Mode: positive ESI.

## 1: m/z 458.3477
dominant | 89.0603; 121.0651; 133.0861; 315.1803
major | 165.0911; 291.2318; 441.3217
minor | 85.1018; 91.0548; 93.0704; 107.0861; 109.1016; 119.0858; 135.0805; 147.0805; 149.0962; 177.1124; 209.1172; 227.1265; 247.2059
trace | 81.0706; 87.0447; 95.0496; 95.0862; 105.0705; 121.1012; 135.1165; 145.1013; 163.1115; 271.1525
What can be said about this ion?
Tentatively CCCCCCCCCc1ccc(OCCOCCOCCOCCOCCO)cc1 or a related isomer (C25H44O6, [M+NH4]+). Class: Benzene and substituted derivatives. Confidence 0.51. It comes off at 10.7 min.
Candidates for C25H44O6 [M+NH4]+, with the chance of each: CCCCCCC(C)(C)c1ccc(OCCOCCOCCOCCOCCO)cc1 (0.28) | CCCCCCCCCc1ccc(OCCOCCOCCOCCOCCO)cc1 (0.14) | other (0.58)
Peak formulas, by exact mass: 441.3217 C25H45O6+ (loss of NH3) | 315.1803 C16H27O6+ | 247.2059 C17H27O+ | 209.1172 C12H17O3+ | 165.0911 C10H13O2+ | 163.1115 C11H15O+ | 149.0962 C10H13O+ | 147.0805 C10H11O+ | 135.0805 C9H11O+ | 121.0651 C8H9O+ | 119.0858 C9H11+ | 109.1016 C8H13+ | 107.0861 C8H11+ | 105.0705 C8H9+ | 95.0862 C7H11+ | 93.0704 C7H9+ | 91.0548 C7H7+ | 85.1018 C6H13+ | 81.0706 C6H9+

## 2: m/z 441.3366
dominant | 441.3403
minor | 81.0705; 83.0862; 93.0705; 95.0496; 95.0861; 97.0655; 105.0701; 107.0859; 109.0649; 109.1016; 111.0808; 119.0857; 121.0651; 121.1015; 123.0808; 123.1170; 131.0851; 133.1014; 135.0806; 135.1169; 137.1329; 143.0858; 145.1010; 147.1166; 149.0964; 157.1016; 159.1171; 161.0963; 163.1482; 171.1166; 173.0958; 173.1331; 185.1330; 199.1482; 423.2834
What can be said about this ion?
Candidate ion formulas, none certain: C29H45O3+ (87% of fragment height). Assuming C29H45O3+: peaks explained: 199.1482 C15H19+, 185.1330 C14H17+, 173.1331 C13H17+, 173.0958 C12H13O+, 171.1166 C13H15+, 163.1482 C12H19+, 149.0964 C10H13O+, 147.1166 C11H15+, 143.0858 C11H11+, 137.1329 C10H17+, 135.1169 C10H15+, 135.0806 C9H11O+, 131.0851 C10H11+, 123.1170 C9H15+, 123.0808 C8H11O+, 121.0651 C8H9O+, 119.0857 C9H11+, 111.0808 C7H11O+, 109.1016 C8H13+, 109.0649 C7H9O+, 107.0859 C8H11+, 105.0701 C8H9+, 97.0655 C6H9O+, 95.0861 C7H11+, 95.0496 C6H7O+, 93.0705 C7H9+, 83.0862 C6H11+, 81.0705 C6H9+. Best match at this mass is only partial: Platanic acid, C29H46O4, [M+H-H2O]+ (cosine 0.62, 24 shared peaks). It comes off at 10.7 min.

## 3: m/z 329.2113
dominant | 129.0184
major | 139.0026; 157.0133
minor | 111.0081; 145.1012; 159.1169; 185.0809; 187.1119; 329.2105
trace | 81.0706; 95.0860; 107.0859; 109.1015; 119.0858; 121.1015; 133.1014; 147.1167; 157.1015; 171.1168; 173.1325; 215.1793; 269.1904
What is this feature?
C21H29O3+; most likely C21H28O3 as [M+H]+. No structure assigned. Some main peaks are unassigned, so the spectrum may be mixed. It comes off at 10.8 min.

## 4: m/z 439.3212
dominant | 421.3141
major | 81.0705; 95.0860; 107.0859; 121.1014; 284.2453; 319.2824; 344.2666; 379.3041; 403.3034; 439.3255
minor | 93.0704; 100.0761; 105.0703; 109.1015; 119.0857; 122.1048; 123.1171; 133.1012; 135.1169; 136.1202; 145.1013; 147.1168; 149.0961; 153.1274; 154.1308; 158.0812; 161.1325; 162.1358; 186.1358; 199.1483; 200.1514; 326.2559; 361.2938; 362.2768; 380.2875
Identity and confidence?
Fragments with one fitting formula: 161.1325 C12H17+, 158.0812 C7H12NO3+, 153.1274 C10H17O+, 149.0961 C10H13O+, 147.1168 C11H15+, 135.1169 C10H15+, 123.1171 C9H15+, 119.0857 C9H11+, 109.1015 C8H13+, 107.0859 C8H11+, 105.0703 C8H9+, 100.0761 C5H10NO+, 95.0860 C7H11+, 93.0704 C7H9+, 81.0705 C6H9+. It comes off at 10.8 min.

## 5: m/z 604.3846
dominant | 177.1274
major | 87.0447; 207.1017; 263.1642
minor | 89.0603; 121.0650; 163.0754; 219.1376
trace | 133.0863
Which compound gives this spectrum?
Likely Cc1cc(CCC(=O)OCCOCCOCCOC(=O)CCc2cc(C)c(O)c(C(C)(C)C)c2)cc(C(C)(C)C)c1O (C34H50O8, [M+NH4]+). Confidence 0.82. It comes off at 10.8 min.
Candidates for C34H50O8 [M+NH4]+, with the chance of each: Cc1cc(CCC(=O)OCCOCCOCCOC(=O)CCc2cc(C)c(O)c(C(C)(C)C)c2)cc(C(C)(C)C)c1O (0.82) | other (0.18)
Peak formulas, by exact mass: 263.1642 C16H23O3+ (*CCOC(=O)CCc1cc(C)c(O)c(C(C)(C)C)c1) | 219.1376 C14H19O2+ (*C(=O)CCc1cc(C)c(O)c(C(C)(C)C)c1) | 207.1017 C12H15O3+ | 177.1274 C12H17O+ (*Cc1cc(C)c(O)c(C(C)(C)C)c1) | 163.0754 C10H11O2+ | 121.0650 C8H9O+ | 87.0447 C4H7O2+

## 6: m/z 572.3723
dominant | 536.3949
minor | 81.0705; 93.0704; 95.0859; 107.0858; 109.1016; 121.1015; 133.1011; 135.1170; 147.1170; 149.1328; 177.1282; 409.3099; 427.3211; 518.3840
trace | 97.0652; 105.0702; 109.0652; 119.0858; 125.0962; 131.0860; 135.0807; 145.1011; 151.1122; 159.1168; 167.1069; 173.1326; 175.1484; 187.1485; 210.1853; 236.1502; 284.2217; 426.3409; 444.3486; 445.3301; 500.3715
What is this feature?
Fragments with one fitting formula: 149.1328 C11H17+, 147.1170 C11H15+, 135.1170 C10H15+, 109.1016 C8H13+, 107.0858 C8H11+, 95.0859 C7H11+, 93.0704 C7H9+, 81.0705 C6H9+. It comes off at 10.8 min.

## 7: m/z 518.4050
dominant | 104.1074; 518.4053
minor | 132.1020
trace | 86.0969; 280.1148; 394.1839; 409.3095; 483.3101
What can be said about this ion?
Tentatively LDGCC 18:0, CCCCCCCCCCCCCCCCCC(=O)OCC(O)COC(OCC[N+](C)(C)C)C(=O)[O-] or a related isomer (C28H55NO7, [M+H]+). Confidence 0.59. It comes off at 10.8 min.
Candidates for C28H55NO7 [M+H]+, with the chance of each: LDGCC 18:0, CCCCCCCCCCCCCCCCCC(=O)OCC(O)COC(OCC[N+](C)(C)C)C(=O)[O-] (0.59) | other (0.41)
Peak formulas, by exact mass: 518.4053 C28H56NO7+ (precursor) | 132.1020 C6H14NO2+ | 104.1074 C5H14NO+ | 86.0969 C5H12N+

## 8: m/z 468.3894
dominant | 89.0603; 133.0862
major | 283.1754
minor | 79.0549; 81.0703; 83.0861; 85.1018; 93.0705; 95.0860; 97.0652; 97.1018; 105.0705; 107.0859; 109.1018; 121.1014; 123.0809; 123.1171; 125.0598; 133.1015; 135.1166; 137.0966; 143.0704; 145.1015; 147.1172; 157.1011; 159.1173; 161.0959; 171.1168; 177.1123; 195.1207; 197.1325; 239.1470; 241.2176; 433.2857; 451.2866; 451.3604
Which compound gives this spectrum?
C24H54NO7+; most likely C24H50O7 as [M+NH4]+. No structure assigned. This scan alone may not settle the call. Confidence 0.88. It comes off at 10.8 min.
Candidates for C24H50O7 [M+NH4]+, with the chance of each: Hexaethylene glycol monododecyl ether, CCCCCCCCCCCCOCCOCCOCCOCCOCCOCCO (0.37) | other (0.63)
Peak formulas, by exact mass: 283.1754 C12H27O7+ | 241.2176 C15H29O2+ | 197.1325 C15H17+ | 171.1168 C13H15+ | 147.1172 C11H15+ | 143.0704 C7H11O3+ | 137.0966 C9H13O+ | 135.1166 C10H15+ | 125.0598 C7H9O2+ | 123.1171 C9H15+ | 123.0809 C8H11O+ | 109.1018 C8H13+ | 107.0859 C8H11+ | 105.0705 C8H9+ | 97.1018 C7H13+ | 97.0652 C6H9O+ | 95.0860 C7H11+ | 93.0705 C7H9+ | 85.1018 C6H13+ | 83.0861 C6H11+ | 81.0703 C6H9+ | 79.0549 C6H7+

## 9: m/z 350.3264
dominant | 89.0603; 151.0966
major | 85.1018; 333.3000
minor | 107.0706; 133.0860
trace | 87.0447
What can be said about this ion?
Tentatively 2-[2-(2-tridecoxyethoxy)ethoxy]ethanol, CCCCCCCCCCCCCOCCOCCOCCO or a related isomer (C19H40O4, [M+NH4]+). Class: Organooxygen compounds. Confidence 0.57. It comes off at 10.9 min.
Candidates for C19H40O4 [M+NH4]+, with the chance of each: 2-[2-(2-tridecoxyethoxy)ethoxy]ethanol, CCCCCCCCCCCCCOCCOCCOCCO (0.57) | other (0.43)
Peak formulas, by exact mass: 333.3000 C19H41O4+ (loss of NH3) | 151.0966 C6H15O4+ | 107.0706 C4H11O3+ | 87.0447 C4H7O2+ | 85.1018 C6H13+

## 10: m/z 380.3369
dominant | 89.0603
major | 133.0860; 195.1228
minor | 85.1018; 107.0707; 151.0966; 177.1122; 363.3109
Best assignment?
Likely 3,6,9,12-Tetraoxatetracosan-1-ol, CCCCCCCCCCCCOCCOCCOCCOCCO or a close isomer (C20H42O5, [M+NH4]+). Class: Organooxygen compounds. Confidence 0.83. It comes off at 10.9 min.
Candidates for C20H42O5 [M+NH4]+, with the chance of each: 3,6,9,12-Tetraoxatetracosan-1-ol, CCCCCCCCCCCCOCCOCCOCCOCCO (0.83) | 2-[2-[2-[2-(3-methylundecoxy)ethoxy]ethoxy]ethoxy]ethanol, CCCCCCCCC(C)CCOCCOCCOCCOCCO (0.06) | other (0.11)
Peak formulas, by exact mass: 363.3109 C20H43O5+ (loss of NH3) | 195.1228 C8H19O5+ | 151.0966 C6H15O4+ | 107.0707 C4H11O3+ | 85.1018 C6H13+

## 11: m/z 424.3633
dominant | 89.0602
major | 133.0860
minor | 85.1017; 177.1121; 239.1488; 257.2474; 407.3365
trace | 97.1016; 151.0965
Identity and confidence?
Likely Laureth-5, CCCCCCCCCCCCOCCOCCOCCOCCOCCO or a close isomer (C22H46O6, [M+NH4]+). Class: Organooxygen compounds. Confidence 0.82. It comes off at 10.9 min.
Candidates for C22H46O6 [M+NH4]+, with the chance of each: Laureth-5, CCCCCCCCCCCCOCCOCCOCCOCCOCCO (0.82) | other (0.18)
Peak formulas, by exact mass: 407.3365 C22H47O6+ (loss of NH3) | 239.1488 C10H23O6+ | 151.0965 C6H15O4+ | 85.1017 C6H13+

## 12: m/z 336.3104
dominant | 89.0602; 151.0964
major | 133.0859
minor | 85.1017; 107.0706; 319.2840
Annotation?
Likely Triethylene Glycol Monododecyl Ether, CCCCCCCCCCCCOCCOCCOCCO or a close isomer (C18H38O4, [M+NH4]+). Confidence 0.72. It comes off at 10.9 min.
Candidates for C18H38O4 [M+NH4]+, with the chance of each: Triethylene Glycol Monododecyl Ether, CCCCCCCCCCCCOCCOCCOCCO (0.72) | 2-[2-[2-(10-methylundecoxy)ethoxy]ethoxy]ethanol, CC(C)CCCCCCCCCOCCOCCOCCO (0.06) | 2-[2-[2-(3-methylundecoxy)ethoxy]ethoxy]ethanol, CCCCCCCCC(C)CCOCCOCCOCCO (0.05) | 2-[2-[2-(9-methylundecoxy)ethoxy]ethoxy]ethanol, CCC(C)CCCCCCCCOCCOCCOCCO (0.04) | 2-[2-[2-(5-methylundecoxy)ethoxy]ethoxy]ethanol, CCCCCCC(C)CCCCOCCOCCOCCO (0.03) | other (0.10)
Peak formulas, by exact mass: 319.2840 C18H39O4+ (loss of NH3) | 151.0964 C6H15O4+ | 107.0706 C4H11O3+ | 85.1017 C6H13+

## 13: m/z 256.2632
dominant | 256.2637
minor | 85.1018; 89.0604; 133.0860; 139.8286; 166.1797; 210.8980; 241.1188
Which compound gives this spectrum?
The ion is C16H34NO+. This scan alone may not settle the call. It comes off at 10.9 min.

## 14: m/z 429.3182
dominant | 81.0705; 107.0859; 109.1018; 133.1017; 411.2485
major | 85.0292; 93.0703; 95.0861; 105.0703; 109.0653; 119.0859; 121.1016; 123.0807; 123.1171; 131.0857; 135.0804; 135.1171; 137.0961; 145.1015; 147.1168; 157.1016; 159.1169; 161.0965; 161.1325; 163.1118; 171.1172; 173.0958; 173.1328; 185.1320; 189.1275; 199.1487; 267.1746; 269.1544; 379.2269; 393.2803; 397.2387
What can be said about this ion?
Fragments with one fitting formula: 173.1328 C13H17+, 171.1172 C13H15+, 163.1118 C11H15O+, 161.1325 C12H17+, 147.1168 C11H15+, 137.0961 C9H13O+, 135.1171 C10H15+, 135.0804 C9H11O+, 131.0857 C10H11+, 123.1171 C9H15+, 123.0807 C8H11O+, 119.0859 C9H11+, 109.1018 C8H13+, 109.0653 C7H9O+, 107.0859 C8H11+, 105.0703 C8H9+, 95.0861 C7H11+, 93.0703 C7H9+, 81.0705 C6H9+. It comes off at 10.9 min.

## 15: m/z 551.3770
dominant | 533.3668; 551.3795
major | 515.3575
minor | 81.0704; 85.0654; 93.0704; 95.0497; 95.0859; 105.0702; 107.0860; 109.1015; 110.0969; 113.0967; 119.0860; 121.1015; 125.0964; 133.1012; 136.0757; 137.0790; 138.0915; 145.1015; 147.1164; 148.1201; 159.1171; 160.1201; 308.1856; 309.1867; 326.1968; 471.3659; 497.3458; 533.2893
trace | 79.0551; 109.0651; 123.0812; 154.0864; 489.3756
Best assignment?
Best ion formula, uncertain: C31H52NO7+. What was isolated is the M+1 isotope of that ion. It comes off at 11.0 min.

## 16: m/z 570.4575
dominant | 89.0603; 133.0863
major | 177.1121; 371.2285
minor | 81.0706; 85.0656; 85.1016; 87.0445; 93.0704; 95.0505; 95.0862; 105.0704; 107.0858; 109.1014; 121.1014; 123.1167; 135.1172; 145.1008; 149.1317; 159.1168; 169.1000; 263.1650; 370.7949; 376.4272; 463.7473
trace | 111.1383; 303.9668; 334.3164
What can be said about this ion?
C29H64NO9+; most likely C29H60O9 as [M+NH4]+. No structure assigned. Class: Organooxygen compounds. Confidence 0.89. It comes off at 11.0 min.
Candidates for C29H60O9 [M+NH4]+, with the chance of each: CCCCCCCCCCCCCOCCOCCOCCOCCOCCOCCOCCOCCO (0.30) | CC(C)CCCCCCCCCCOCCOCCOCCOCCOCCOCCOCCOCCO (0.07) | other (0.63)
Peak formulas, by exact mass: 371.2285 C16H35O9+ | 263.1650 C16H23O3+ | 177.1121 C8H17O4+ | 135.1172 C10H15+ | 123.1167 C9H15+ | 109.1014 C8H13+ | 107.0858 C8H11+ | 105.0704 C8H9+ | 95.0862 C7H11+ | 93.0704 C7H9+ | 89.0603 C4H9O2+ | 87.0445 C4H7O2+ | 85.1016 C6H13+ | 85.0656 C5H9O+ | 81.0706 C6H9+

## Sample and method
Source given for the study: environmental samples
MS platform: Q Exactive
Preparation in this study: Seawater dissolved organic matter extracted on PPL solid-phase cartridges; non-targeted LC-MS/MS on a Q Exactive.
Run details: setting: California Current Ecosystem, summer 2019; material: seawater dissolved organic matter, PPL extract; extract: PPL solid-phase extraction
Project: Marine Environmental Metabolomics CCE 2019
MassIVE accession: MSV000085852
